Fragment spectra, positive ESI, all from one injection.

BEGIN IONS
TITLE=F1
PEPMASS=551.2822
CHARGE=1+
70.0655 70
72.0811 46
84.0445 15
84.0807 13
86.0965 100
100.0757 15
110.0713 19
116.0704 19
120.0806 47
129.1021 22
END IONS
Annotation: Ion formula probably C22H43N6O8S+. This ion alone may not settle the call. Estimated probability 0.59. Elutes at 145 s.
Annotated peaks: 129.1021 = C6H13N2O+; 120.0806 = C8H10N+; 116.0704 = C5H10NO2+; 110.0713 = C5H8N3+; 100.0757 = C5H10NO+; 86.0965 = C5H12N+; 84.0807 = C5H10N+; 84.0445 = C4H6NO+; 72.0811 = C4H10N+; 70.0655 = C4H8N+

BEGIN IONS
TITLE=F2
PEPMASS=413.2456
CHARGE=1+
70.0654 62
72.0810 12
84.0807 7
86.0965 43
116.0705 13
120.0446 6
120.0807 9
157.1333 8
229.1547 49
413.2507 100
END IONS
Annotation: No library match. Candidate ion formulas, none certain: C21H37N2O4S+ (score 0.23, explains 81%). Fragments with one fitting formula: 120.0807 C8H10N+, 116.0705 C5H10NO2+, 86.0965 C5H12N+, 84.0807 C5H10N+, 72.0810 C4H10N+, 70.0654 C4H8N+. Elutes at 149 s.

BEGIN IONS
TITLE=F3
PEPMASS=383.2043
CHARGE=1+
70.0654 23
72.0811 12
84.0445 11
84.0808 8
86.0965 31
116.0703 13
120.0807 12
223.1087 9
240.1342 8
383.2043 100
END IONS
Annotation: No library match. Candidate ion formulas, none certain: C14H32N4O6P+ (score 0.27, explains 94%). Fragments with one fitting formula: 120.0807 C8H10N+, 116.0703 C5H10NO2+, 86.0965 C5H12N+, 84.0808 C5H10N+, 84.0445 C4H6NO+, 72.0811 C4H10N+, 70.0654 C4H8N+. Elutes at 148 s.

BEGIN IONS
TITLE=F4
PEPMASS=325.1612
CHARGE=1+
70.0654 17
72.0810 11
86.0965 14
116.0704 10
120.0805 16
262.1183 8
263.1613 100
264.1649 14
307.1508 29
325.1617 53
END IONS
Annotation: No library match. Candidate ion formulas, none certain: C12H25N2O8+ (score 0.20, explains 79%). Losses from the precursor: H2O to 307.1508. Fragments with one fitting formula: 120.0805 C8H10N+, 116.0704 C5H10NO2+, 86.0965 C5H12N+, 72.0810 C4H10N+, 70.0654 C4H8N+. Elutes at 148 s.

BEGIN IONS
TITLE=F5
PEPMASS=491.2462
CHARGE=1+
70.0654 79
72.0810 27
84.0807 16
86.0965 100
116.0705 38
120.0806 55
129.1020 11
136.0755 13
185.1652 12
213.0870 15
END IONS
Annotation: C24H35N4O7+; most likely C24H34N4O7 as [M+H]+. No structure assigned. Estimated probability 0.84. Elutes at 154 s.
Ranked candidates for C24H34N4O7 [M+H]+: CCC(C)C(NC(=O)C(N)CC(=O)O)C(=O)N1CCCC1C(=O)NC(Cc1ccccc1)C(=O)O (0.07); CC(C)CC(N)C(=O)NC(CC(=O)O)C(=O)N1CCCC1C(=O)NC(Cc1ccccc1)C(=O)O (in silico) (0.03); something else (0.90)
Annotated peaks: 213.0870 = C9H13N2O4+; 185.1652 = C10H21N2O+; 136.0755 = C8H10NO+; 129.1020 = C6H13N2O+; 120.0806 = C8H10N+; 116.0705 = C5H10NO2+; 86.0965 = C5H12N+; 84.0807 = C5H10N+; 72.0810 = C4H10N+; 70.0654 = C4H8N+

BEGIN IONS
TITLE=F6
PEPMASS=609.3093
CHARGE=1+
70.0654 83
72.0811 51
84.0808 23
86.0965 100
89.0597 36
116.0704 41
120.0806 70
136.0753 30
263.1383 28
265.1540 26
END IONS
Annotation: C29H45N4O10+; most likely C29H44N4O10 as [M+H]+. No structure assigned. This scan alone may not settle the call. Estimated probability 0.77. Elutes at 153 s.
Annotated peaks: 265.1540 = C14H21N2O3+; 263.1383 = C14H19N2O3+; 136.0753 = C8H10NO+; 120.0806 = C8H10N+; 116.0704 = C5H10NO2+; 89.0597 = C4H9O2+; 86.0965 = C5H12N+; 84.0808 = C5H10N+; 72.0811 = C4H10N+; 70.0654 = C4H8N+

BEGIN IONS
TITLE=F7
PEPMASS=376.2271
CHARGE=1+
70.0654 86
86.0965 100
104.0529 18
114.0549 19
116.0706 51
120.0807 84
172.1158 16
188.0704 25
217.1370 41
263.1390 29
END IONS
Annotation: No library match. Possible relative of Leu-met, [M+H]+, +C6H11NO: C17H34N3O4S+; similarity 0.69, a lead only. Formula: undetermined. Fragments with one fitting formula: 120.0807 C8H10N+, 116.0706 C5H10NO2+, 114.0549 C5H8NO2+, 86.0965 C5H12N+, 70.0654 C4H8N+. Elutes at 149 s.

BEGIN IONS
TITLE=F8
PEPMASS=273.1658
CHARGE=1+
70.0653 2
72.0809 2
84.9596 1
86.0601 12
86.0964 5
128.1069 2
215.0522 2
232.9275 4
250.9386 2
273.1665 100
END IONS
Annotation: Likely inorganic or metal-containing ion. This scan alone may not settle the call. Estimated probability 0.76. Elutes at 148 s.

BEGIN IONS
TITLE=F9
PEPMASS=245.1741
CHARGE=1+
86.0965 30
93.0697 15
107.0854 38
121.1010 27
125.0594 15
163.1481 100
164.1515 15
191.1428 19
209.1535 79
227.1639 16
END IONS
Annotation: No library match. Formula: undetermined. Losses from the precursor: H2O to 227.1639, 2 H2O to 209.1535, 3 H2O to 191.1428. Fragments with one fitting formula: 86.0965 C5H12N+. Elutes at 147 s.

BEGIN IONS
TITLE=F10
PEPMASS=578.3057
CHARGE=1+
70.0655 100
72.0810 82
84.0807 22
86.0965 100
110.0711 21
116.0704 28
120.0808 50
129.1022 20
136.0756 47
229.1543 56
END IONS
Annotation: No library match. Candidate ion formulas, none certain: C29H44N3O9+ (score 0.09, explains 94%). Fragments with one fitting formula: 120.0808 C8H10N+, 116.0704 C5H10NO2+, 110.0711 C5H8N3+, 86.0965 C5H12N+, 84.0807 C5H10N+, 72.0810 C4H10N+, 70.0655 C4H8N+. Elutes at 146 s.

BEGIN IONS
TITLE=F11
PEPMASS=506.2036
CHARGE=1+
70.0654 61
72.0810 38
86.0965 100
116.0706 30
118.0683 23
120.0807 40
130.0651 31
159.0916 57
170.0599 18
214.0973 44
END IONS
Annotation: Tentatively COc1cc(C=CC(=O)N(CCCCN)CCCNC(=O)C=Cc2ccc(O)cc2)ccc1O or a related isomer (C26H33N3O5, [M+K]+). This ion alone may not settle the call. Estimated probability 0.50. Elutes at 154 s.
Annotated peaks: 214.0973 = C12H12N3O+; 170.0599 = C11H8NO+; 159.0916 = C10H11N2+; 130.0651 = C9H8N+; 120.0807 = C8H10N+; 116.0706 = C5H10NO2+; 86.0965 = C5H12N+; 72.0810 = C4H10N+; 70.0654 = C4H8N+

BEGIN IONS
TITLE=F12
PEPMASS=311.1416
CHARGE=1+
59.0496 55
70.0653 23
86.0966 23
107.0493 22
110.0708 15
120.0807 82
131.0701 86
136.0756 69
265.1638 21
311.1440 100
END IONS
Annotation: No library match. Candidate ion formulas, none certain: C15H23N2O3S+ (score 0.35, explains 80%). Fragments with one fitting formula: 120.0807 C8H10N+, 110.0708 C5H8N3+, 107.0493 C7H7O+, 86.0966 C5H12N+, 70.0653 C4H8N+, 59.0496 C3H7O+. Elutes at 151 s.

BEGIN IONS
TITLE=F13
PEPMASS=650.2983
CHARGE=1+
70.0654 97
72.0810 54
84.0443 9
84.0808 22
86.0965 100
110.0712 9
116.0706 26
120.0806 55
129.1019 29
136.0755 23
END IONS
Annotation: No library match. Formula: undetermined. Fragments with one fitting formula: 120.0806 C8H10N+, 116.0706 C5H10NO2+, 86.0965 C5H12N+, 84.0808 C5H10N+, 84.0443 C4H6NO+, 72.0810 C4H10N+, 70.0654 C4H8N+. Elutes at 146 s.

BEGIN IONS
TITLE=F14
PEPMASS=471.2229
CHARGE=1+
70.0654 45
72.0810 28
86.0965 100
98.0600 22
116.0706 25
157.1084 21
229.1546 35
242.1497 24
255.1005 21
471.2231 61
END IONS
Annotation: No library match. Candidate ion formulas, none certain: C24H31N4O6+ (score 0.09, explains 97%). Fragments with one fitting formula: 116.0706 C5H10NO2+, 86.0965 C5H12N+, 72.0810 C4H10N+, 70.0654 C4H8N+. Elutes at 151 s.

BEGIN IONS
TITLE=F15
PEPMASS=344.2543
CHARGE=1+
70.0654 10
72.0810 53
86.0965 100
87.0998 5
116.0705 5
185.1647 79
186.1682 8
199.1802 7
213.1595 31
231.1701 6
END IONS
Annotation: Tentatively Val-Leu-Ile, CCC(C)C(NC(=O)C(CC(C)C)NC(=O)C(N)C(C)C)C(=O)O or a related isomer (C17H33N3O4, [M+H]+). Likely class: Polypeptides. Estimated probability 0.52. Elutes at 147 s.
Ranked candidates for C17H33N3O4 [M+H]+: Val-Ile-Ile, CCC(C)C(NC(=O)C(NC(=O)C(N)C(C)C)C(C)CC)C(=O)O (0.06); Val-Ile-Leu, CCC(C)C(NC(=O)C(N)C(C)C)C(=O)NC(CC(C)C)C(=O)O (0.04); Val-Leu-Ile, CCC(C)C(NC(=O)C(CC(C)C)NC(=O)C(N)C(C)C)C(=O)O (0.03); something else (0.87)
Annotated peaks: 231.1701 = C11H23N2O3+; 213.1595 = C11H21N2O2+; 199.1802 = C11H23N2O+; 185.1647 = C10H21N2O+; 116.0705 = C5H10NO2+; 86.0965 = C5H12N+; 72.0810 = C4H10N+; 70.0654 = C4H8N+

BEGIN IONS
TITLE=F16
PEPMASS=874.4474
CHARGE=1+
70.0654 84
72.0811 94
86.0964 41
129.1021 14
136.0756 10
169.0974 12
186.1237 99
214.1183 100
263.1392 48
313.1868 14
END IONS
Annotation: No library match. Formula: undetermined. Fragments with one fitting formula: 86.0964 C5H12N+, 72.0811 C4H10N+, 70.0654 C4H8N+. Elutes at 145 s.

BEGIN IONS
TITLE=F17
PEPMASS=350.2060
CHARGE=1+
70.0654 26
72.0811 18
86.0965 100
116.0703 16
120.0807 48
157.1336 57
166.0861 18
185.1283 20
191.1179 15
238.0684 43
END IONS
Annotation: C18H28N3O4+; most likely C18H27N3O4 as [M+H]+. No structure assigned. Likely class: Polypeptides. Estimated probability 0.95. Elutes at 147 s.
Ranked candidates for C18H27N3O4 [M+H]+: Ala-Ile-Phe, CCC(C)C(NC(=O)C(C)N)C(=O)NC(Cc1ccccc1)C(=O)O (0.08); Leu-Ala-Phe, CC(C)CC(N)C(=O)NC(C)C(=O)NC(Cc1ccccc1)C(=O)O (0.05); something else (0.87)
Annotated peaks: 191.1179 = C11H15N2O+; 185.1283 = C9H17N2O2+; 166.0861 = C9H12NO2+; 157.1336 = C8H17N2O+; 120.0807 = C8H10N+; 116.0703 = C5H10NO2+; 86.0965 = C5H12N+; 72.0811 = C4H10N+; 70.0654 = C4H8N+

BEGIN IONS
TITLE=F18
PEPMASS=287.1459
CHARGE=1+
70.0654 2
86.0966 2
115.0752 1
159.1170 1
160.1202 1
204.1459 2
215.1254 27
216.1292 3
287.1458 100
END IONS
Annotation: C12H24NaO6+; most likely C12H24O6 as [M+Na]+. No structure assigned. Likely class: Carboxylic acids and derivatives. Estimated probability 0.75. Elutes at 148 s.
Ranked candidates for C12H24O6 [M+Na]+: 3-[2-[2-(2-propoxyethoxy)ethoxy]ethoxy]propanoic acid, CCCOCCOCCOCCOCCC(=O)O (0.41); CC(O)COC(C)COC(C)COC(C)C(=O)O (in silico) (0.04); something else (0.55)
Annotated peaks: 287.1458 = C12H24NaO6+ precursor; 215.1254 = C9H20NaO4+ (loss of C3H4O2)

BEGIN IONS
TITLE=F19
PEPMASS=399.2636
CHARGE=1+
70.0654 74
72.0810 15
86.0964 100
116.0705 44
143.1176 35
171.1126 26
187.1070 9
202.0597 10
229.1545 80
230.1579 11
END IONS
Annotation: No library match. Candidate ion formulas, none certain: C24H35N2O3+ (score 0.57, explains 84%). The first would be C24H34N2O3 as [M+H]+. Assuming C24H35N2O3+: fragments: 229.1545 C11H21N2O3+, 187.1070 C8H15N2O3+, 171.1126 C8H15N2O2+, 143.1176 C7H15N2O+, 116.0705 C5H10NO2+, 86.0964 C5H12N+, 72.0810 C4H10N+, 70.0654 C4H8N+. Elutes at 152 s.

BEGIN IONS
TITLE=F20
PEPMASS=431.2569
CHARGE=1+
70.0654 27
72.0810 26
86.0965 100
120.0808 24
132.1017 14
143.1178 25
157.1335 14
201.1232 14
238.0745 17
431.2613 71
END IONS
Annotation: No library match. Candidate ion formulas, none certain: C21H39N2O5S+ (score 0.29, explains 100%). Fragments with one fitting formula: 120.0808 C8H10N+, 86.0965 C5H12N+, 72.0810 C4H10N+, 70.0654 C4H8N+. Elutes at 144 s.

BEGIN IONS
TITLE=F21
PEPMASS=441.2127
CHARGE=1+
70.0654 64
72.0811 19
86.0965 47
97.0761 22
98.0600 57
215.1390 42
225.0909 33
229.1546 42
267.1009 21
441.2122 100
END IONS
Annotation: C23H29N4O5+; most likely C23H28N4O5 as [M+H]+. No structure assigned. Estimated probability 0.74. Elutes at 152 s.
Ranked candidates for C23H28N4O5 [M+H]+: N=C(N)NCCCCNC(=O)C1c2cc(CCC(=O)O)ccc2OC1c1ccc(O)cc1 (in silico) (0.13); N=C(N)NCCCCNC(=O)C1C(c2ccc(O)cc2)C(C(=O)O)C1c1ccc(O)cc1 (in silico) (0.03); something else (0.84)
Annotated peaks: 441.2122 = C23H29N4O5+ precursor; 267.1009 = C17H15O3+; 229.1546 = C11H21N2O3+; 225.0909 = C15H13O2+; 215.1390 = C10H19N2O3+; 98.0600 = C5H8NO+; 97.0761 = C5H9N2+; 86.0965 = C5H12N+; 72.0811 = C4H10N+; 70.0654 = C4H8N+

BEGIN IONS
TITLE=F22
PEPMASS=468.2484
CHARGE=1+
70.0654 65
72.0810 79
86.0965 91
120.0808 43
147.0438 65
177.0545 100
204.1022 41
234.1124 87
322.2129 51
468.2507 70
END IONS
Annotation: Tentatively COc1cc(C=CC(=O)N(CCCCN)CCCNC(=O)C=Cc2ccc(O)cc2)ccc1O or a related isomer (C26H33N3O5, [M+H]+). Likely class: Cinnamic acids and derivatives. Estimated probability 0.52. Elutes at 153 s.
Ranked candidates for C26H33N3O5 [M+H]+: COc1cc(C=CC(=O)N(CCCCN)CCCNC(=O)C=Cc2ccc(O)cc2)ccc1O (0.08); COc1cc(C=CC(=O)NCCCCNCCCNC(=O)C=Cc2ccc(O)cc2)ccc1O (0.07); COc1cc(C=CC(=O)NCCCN(CCCCN)C(=O)C=Cc2ccc(O)cc2)ccc1O (0.06); COc1cc(C=CC(=O)NCCCNCCCCNC(=O)C=Cc2ccc(O)cc2)ccc1O (0.06); something else (0.73)
Annotated peaks: 468.2507 = C26H34N3O5+ precursor; 322.2129 = C17H28N3O3+; 234.1124 = C13H16NO3+; 204.1022 = C12H14NO2+; 177.0545 = C10H9O3+; 147.0438 = C9H7O2+; 120.0808 = C8H10N+; 86.0965 = C5H12N+; 72.0810 = C4H10N+; 70.0654 = C4H8N+

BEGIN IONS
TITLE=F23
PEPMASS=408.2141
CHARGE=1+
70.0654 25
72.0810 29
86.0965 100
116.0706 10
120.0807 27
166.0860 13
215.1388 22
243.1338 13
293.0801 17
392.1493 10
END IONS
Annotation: Tentatively Leu-Glu-Phe, CC(C)CC(N)C(=O)NC(CCC(=O)O)C(=O)NC(Cc1ccccc1)C(=O)O or a related isomer (C20H29N3O6, [M+H]+). Estimated probability 0.52. Elutes at 145 s.
Annotated peaks: 243.1338 = C11H19N2O4+; 215.1388 = C10H19N2O3+; 166.0860 = C9H12NO2+; 120.0807 = C8H10N+; 116.0706 = C5H10NO2+; 86.0965 = C5H12N+; 72.0810 = C4H10N+; 70.0654 = C4H8N+

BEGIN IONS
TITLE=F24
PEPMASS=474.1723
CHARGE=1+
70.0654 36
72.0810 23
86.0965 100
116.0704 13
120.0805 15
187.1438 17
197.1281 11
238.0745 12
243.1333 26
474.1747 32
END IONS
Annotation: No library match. Candidate ion formulas, none certain: C19H28N3O11+ (score 0.09, explains 97%). Fragments with one fitting formula: 120.0805 C8H10N+, 116.0704 C5H10NO2+, 86.0965 C5H12N+, 72.0810 C4H10N+, 70.0654 C4H8N+. Elutes at 146 s.

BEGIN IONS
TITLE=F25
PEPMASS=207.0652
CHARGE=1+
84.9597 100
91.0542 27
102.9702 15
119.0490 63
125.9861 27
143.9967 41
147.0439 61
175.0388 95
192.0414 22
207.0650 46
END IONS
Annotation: [M+H-H2O]+ of C11H12O5; best candidate, uncertain: Sinapic acid, COc1cc(C=CC(=O)O)cc(OC)c1O. Likely class: Cinnamic acids and derivatives. Estimated probability 0.66. Elutes at 146 s.
Ranked candidates for C11H12O5 [M+H-H2O]+: Sinapic acid, COc1cc(C=CC(=O)O)cc(OC)c1O (0.66); something else (0.34)
Annotated peaks: 207.0650 = C11H11O4+ precursor; 192.0414 = C10H8O4+•; 175.0388 = C10H7O3+ (loss of CH4O); 147.0439 = C9H7O2+ (loss of C2H4O2); 119.0490 = C8H7O+ (loss of C3H4O3); 91.0542 = C7H7+

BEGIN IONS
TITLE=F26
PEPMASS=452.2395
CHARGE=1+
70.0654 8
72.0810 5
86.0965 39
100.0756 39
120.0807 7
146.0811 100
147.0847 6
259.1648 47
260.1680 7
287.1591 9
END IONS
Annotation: C22H34N3O7+; most likely C22H33N3O7 as [M+H]+. No structure assigned. Likely class: Carboxylic acids and derivatives. Estimated probability 0.90. Elutes at 151 s.
Annotated peaks: 287.1591 = C13H23N2O5+; 259.1648 = C12H23N2O4+; 146.0811 = C6H12NO3+; 120.0807 = C8H10N+; 100.0756 = C5H10NO+; 86.0965 = C5H12N+; 72.0810 = C4H10N+; 70.0654 = C4H8N+

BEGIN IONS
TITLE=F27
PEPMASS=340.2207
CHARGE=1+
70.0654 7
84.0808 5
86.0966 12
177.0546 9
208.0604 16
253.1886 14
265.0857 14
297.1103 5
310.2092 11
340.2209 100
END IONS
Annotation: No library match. Formula: undetermined. Losses from the precursor: CH2O to 310.2092. Fragments with one fitting formula: 86.0966 C5H12N+, 84.0808 C5H10N+, 70.0654 C4H8N+. Elutes at 153 s.

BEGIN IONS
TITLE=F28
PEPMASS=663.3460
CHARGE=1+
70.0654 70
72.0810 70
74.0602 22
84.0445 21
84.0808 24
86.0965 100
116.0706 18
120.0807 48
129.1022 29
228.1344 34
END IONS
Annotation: C30H47N8O9+; most likely C30H46N8O9 as [M+H]+. No structure assigned. This scan alone may not settle the call. Estimated probability 0.86. Elutes at 149 s.
Annotated peaks: 228.1344 = C10H18N3O3+; 129.1022 = C6H13N2O+; 120.0807 = C8H10N+; 116.0706 = C5H10NO2+; 86.0965 = C5H12N+; 84.0808 = C5H10N+; 84.0445 = C4H6NO+; 74.0602 = C3H8NO+; 72.0810 = C4H10N+; 70.0654 = C4H8N+

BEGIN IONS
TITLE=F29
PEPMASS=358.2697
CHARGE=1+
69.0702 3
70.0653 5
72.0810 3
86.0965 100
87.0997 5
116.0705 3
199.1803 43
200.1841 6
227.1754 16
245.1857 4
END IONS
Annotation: C18H36N3O4+; most likely C18H35N3O4 as [M+H]+. No structure assigned. Estimated probability 0.99. Elutes at 153 s.
Ranked candidates for C18H35N3O4 [M+H]+: Leu-leu-leu, CC(C)CC(N)C(=O)NC(CC(C)C)C(=O)NC(CC(C)C)C(=O)O (0.15); Ile-Ile-Ile, CCC(C)C(N)C(=O)NC(C(=O)NC(C(=O)O)C(C)CC)C(C)CC (0.04); something else (0.81)
Annotated peaks: 245.1857 = C12H25N2O3+; 227.1754 = C12H23N2O2+; 199.1803 = C11H23N2O+; 86.0965 = C5H12N+; 70.0653 = C4H8N+

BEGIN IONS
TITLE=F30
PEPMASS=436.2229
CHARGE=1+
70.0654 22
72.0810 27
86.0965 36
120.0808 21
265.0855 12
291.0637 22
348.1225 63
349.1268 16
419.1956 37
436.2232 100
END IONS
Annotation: C25H30N3O4+; most likely C25H29N3O4 as [M+H]+. No structure assigned. Estimated probability 0.89. Elutes at 151 s.
Ranked candidates for C25H29N3O4 [M+H]+: Cadabicine, O=C1C=Cc2ccc(O)c(c2)Oc2ccc(cc2)C=CC(=O)NCCCNCCCCN1 (0.22); O=C1C=Cc2ccc(cc2)Oc2cc(ccc2O)C=CC(=O)NCCCNCCCCN1 (in silico) (0.06); something else (0.72)
Annotated peaks: 436.2232 = C25H30N3O4+ precursor; 419.1956 = C25H27N2O4+ (loss of NH3); 348.1225 = C21H18NO4+ (loss of C4H12N2); 265.0855 = C17H13O3+; 120.0808 = C8H10N+; 86.0965 = C5H12N+; 72.0810 = C4H10N+; 70.0654 = C4H8N+

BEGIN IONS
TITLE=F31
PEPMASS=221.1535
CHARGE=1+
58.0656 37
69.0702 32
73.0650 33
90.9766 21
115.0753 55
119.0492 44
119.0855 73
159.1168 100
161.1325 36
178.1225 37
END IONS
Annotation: C14H21O2+; most likely C14H20O2 as [M+H]+. No structure assigned. Estimated probability 0.87. Elutes at 148 s.
Annotated peaks: 161.1325 = C12H17+ (loss of C2H4O2); 159.1168 = C12H15+ (loss of C2H6O2); 119.0855 = C9H11+; 119.0492 = C8H7O+; 115.0753 = C6H11O2+; 73.0650 = C4H9O+; 69.0702 = C5H9+

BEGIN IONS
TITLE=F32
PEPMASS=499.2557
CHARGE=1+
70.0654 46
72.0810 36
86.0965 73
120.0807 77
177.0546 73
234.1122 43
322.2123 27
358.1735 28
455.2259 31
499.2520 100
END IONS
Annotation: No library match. Formula: undetermined. Fragments with one fitting formula: 120.0807 C8H10N+, 86.0965 C5H12N+, 72.0810 C4H10N+, 70.0654 C4H8N+. Elutes at 155 s.

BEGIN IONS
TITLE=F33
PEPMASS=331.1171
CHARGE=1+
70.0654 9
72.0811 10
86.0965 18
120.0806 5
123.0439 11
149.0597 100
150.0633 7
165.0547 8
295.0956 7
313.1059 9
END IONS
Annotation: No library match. Candidate ion formulas, none certain: C10H25N2O6P2+ (score 0.34, explains 100%). Fragments with one fitting formula: 86.0965 C5H12N+, 72.0811 C4H10N+, 70.0654 C4H8N+. Elutes at 150 s.

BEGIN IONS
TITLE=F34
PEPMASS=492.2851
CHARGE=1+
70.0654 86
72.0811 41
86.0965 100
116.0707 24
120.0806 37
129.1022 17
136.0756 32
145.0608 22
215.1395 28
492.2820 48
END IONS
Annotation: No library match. Candidate ion formulas, none certain: C29H38N3O4+ (score 0.19, explains 100%). Fragments with one fitting formula: 145.0608 C5H9N2O3+, 120.0806 C8H10N+, 116.0707 C5H10NO2+, 86.0965 C5H12N+, 72.0811 C4H10N+, 70.0654 C4H8N+. Elutes at 150 s.

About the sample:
Organism: Mus musculus
Mass spectrometer: Q Exactive
Material: feces
Method: C18 UHPLC, Q Exactive, positive mode
Strain: C57BL/6N
Study: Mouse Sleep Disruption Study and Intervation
Keywords: Sleep Disruption
